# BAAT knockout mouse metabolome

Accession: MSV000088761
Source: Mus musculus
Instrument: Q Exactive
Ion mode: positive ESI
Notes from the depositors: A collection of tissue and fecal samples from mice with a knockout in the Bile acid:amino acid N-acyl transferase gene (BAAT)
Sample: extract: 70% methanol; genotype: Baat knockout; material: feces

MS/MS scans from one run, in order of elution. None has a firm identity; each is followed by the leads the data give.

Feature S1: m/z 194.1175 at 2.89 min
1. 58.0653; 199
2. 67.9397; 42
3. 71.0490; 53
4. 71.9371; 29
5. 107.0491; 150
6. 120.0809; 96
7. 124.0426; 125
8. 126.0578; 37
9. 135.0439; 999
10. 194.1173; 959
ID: [M]+ of C11H16NO2; best candidate, uncertain: (4-carboxyphenyl)methyl-trimethylazanium, C[N+](C)(C)Cc1ccc(C(=O)O)cc1. Confidence 0.56.
Candidates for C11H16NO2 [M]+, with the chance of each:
- 0.56 (4-carboxyphenyl)methyl-trimethylazanium, C[N+](C)(C)Cc1ccc(C(=O)O)cc1
- 0.06 (3-carboxyphenyl)methyl-trimethylazanium, C[N+](C)(C)Cc1cccc(C(=O)O)c1
- 0.38 other
Peak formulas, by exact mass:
- 194.1173: C11H16NO2+ (precursor)
- 135.0439: C8H7O2+ (loss of C3H9N)
- 120.0809: C8H10N+ (loss of C3H6O2)
- 107.0491: C7H7O+ (loss of C4H9NO)
- 71.0490: C4H7O+
- 58.0653: C3H8N+

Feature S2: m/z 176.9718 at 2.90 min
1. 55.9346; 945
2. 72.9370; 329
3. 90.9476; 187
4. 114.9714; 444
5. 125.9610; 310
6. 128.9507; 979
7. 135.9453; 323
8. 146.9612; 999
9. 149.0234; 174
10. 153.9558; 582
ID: Likely inorganic or metal-containing ion. Confidence 0.80.

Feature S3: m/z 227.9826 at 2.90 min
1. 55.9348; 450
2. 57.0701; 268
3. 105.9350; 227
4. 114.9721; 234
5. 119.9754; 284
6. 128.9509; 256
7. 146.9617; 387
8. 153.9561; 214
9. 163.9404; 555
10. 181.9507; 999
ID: Likely inorganic or metal-containing ion. Confidence 0.80.

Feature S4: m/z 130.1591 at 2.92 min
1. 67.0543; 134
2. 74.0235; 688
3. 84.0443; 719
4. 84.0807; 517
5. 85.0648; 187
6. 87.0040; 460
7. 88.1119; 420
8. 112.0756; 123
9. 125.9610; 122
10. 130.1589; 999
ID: Best ion formula, uncertain: C8H20N+.

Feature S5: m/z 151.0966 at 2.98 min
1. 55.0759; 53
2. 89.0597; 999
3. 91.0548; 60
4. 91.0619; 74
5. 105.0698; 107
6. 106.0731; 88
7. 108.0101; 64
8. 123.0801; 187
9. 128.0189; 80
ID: Likely Triethylene glycol, OCCOCCOCCO (C6H14O4, [M+H]+). Class: Organooxygen compounds. Confidence 0.79.
Candidates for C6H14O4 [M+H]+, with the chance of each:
- 0.79 Triethylene glycol, OCCOCCOCCO
- 0.21 other
Peak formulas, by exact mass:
- 89.0597: C4H9O2+ (piece *CCOCCO)

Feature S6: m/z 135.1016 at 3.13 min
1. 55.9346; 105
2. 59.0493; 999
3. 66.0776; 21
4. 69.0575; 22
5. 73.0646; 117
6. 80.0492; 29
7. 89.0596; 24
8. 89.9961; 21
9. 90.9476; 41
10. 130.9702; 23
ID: Likely Diglyme, COCCOCCOC (C6H14O3, [M+H]+). Class: Organooxygen compounds. Confidence 0.73.
Candidates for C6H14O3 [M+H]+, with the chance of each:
- 0.73 Diglyme, COCCOCCOC
- 0.27 other
Peak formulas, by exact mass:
- 73.0646: C4H9O+ (loss of C2H6O2)
- 59.0493: C3H7O+ (loss of C3H8O2)

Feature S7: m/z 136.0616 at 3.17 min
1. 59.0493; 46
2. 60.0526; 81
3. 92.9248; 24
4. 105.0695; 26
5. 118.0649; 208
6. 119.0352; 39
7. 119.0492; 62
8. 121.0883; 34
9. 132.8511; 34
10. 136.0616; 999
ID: Best ion formula, uncertain: C5H6N5+.

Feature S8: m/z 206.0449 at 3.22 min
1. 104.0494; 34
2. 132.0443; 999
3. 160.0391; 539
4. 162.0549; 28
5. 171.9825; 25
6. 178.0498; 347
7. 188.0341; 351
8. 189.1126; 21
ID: [M+H]+ of C10H7NO4; best candidate, uncertain: xanthurenic acid, O=C(O)c1cc(O)c2cccc(O)c2n1. Confidence 0.64.
Candidates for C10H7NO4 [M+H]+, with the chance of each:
- 0.64 xanthurenic acid, O=C(O)c1cc(O)c2cccc(O)c2n1
- 0.36 other
Peak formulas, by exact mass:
- 188.0341: C10H6NO3+ (loss of H2O)
- 178.0498: C9H8NO3+ (loss of CO)
- 160.0391: C9H6NO2+ (loss of CH2O2)
- 132.0443: C8H6NO+ (loss of C2H2O3)

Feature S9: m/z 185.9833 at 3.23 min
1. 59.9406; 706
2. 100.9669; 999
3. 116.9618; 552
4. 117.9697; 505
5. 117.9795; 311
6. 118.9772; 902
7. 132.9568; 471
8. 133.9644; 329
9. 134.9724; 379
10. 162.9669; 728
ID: Likely inorganic or metal-containing ion. Confidence 0.80.

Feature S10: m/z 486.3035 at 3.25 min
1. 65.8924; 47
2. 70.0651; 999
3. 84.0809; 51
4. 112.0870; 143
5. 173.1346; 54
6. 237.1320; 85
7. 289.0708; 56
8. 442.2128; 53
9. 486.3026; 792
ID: C21H40N7O6+; most likely C21H39N7O6 as [M+H]+. No structure assigned. A better scan would help confirm this. Confidence 0.83.
Candidates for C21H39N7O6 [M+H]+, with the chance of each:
- 0.07 CCC(C)C(NC(=O)C(NC(=O)C1CCCN1C(=O)C(N)CCCNC(=N)N)C(C)O)C(=O)O (in silico)
- 0.05 CC(C)CC(NC(=O)C(NC(=O)C1CCCN1C(=O)C(N)CCCNC(=N)N)C(C)O)C(=O)O (in silico)
- 0.88 other
Peak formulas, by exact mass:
- 486.3026: C21H40N7O6+ (precursor)
- 112.0870: C5H10N3+
- 84.0809: C5H10N+
- 70.0651: C4H8N+

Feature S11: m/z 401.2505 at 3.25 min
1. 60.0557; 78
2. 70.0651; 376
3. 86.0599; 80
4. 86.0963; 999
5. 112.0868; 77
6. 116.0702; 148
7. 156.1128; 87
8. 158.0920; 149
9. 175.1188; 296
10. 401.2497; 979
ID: Best ion formula, uncertain: C17H33N6O5+. Confidence 0.57.
Peak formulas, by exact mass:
- 401.2497: C17H33N6O5+ (precursor)
- 175.1188: C6H15N4O2+
- 158.0920: C6H12N3O2+
- 156.1128: C7H14N3O+
- 116.0702: C5H10NO2+
- 112.0868: C5H10N3+
- 86.0963: C5H12N+
- 86.0599: C4H8NO+
- 70.0651: C4H8N+

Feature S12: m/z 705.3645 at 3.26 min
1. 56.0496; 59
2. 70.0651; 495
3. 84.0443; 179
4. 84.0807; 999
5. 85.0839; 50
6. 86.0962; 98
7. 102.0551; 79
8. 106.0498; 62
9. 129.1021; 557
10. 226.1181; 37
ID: Small ions: 129.1021 C6H13N2O+, 106.0498 C3H8NO3+, 102.0551 C4H8NO2+, 86.0962 C5H12N+, 84.0807 C5H10N+, 84.0443 C4H6NO+, 70.0651 C4H8N+, 56.0496 C3H6N+. Often a marker: 84.0807 (lysine or pipecolate immonium), 84.0443 (glutamate or glutamine fragment), 70.0651 (proline immonium); isomers are possible.

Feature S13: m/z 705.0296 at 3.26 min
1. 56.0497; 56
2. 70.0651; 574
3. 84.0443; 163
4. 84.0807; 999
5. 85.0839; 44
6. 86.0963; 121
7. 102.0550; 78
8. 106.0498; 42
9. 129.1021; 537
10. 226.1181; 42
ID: Small ions: 129.1021 C6H13N2O+, 102.0550 C4H8NO2+, 86.0963 C5H12N+, 84.0807 C5H10N+, 84.0443 C4H6NO+, 70.0651 C4H8N+, 56.0497 C3H6N+. Often a marker: 84.0807 (lysine or pipecolate immonium), 84.0443 (glutamate or glutamine fragment), 70.0651 (proline immonium); isomers are possible.

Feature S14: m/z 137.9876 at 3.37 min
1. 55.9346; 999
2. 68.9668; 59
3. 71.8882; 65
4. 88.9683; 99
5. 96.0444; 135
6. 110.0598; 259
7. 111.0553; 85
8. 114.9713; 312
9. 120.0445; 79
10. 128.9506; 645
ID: Likely inorganic or metal-containing ion. Confidence 0.80.

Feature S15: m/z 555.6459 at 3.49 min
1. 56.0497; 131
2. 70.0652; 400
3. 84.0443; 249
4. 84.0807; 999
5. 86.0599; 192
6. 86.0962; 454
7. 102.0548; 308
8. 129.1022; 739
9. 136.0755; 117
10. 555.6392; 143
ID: Small ions: 136.0755 C8H10NO+, 129.1022 C6H13N2O+, 102.0548 C4H8NO2+, 86.0962 C5H12N+, 86.0599 C4H8NO+, 84.0807 C5H10N+, 84.0443 C4H6NO+, 70.0652 C4H8N+, 56.0497 C3H6N+. Often a marker: 86.0962 (leucine or isoleucine immonium), 84.0807 (lysine or pipecolate immonium), 84.0443 (glutamate or glutamine fragment); isomers are possible.
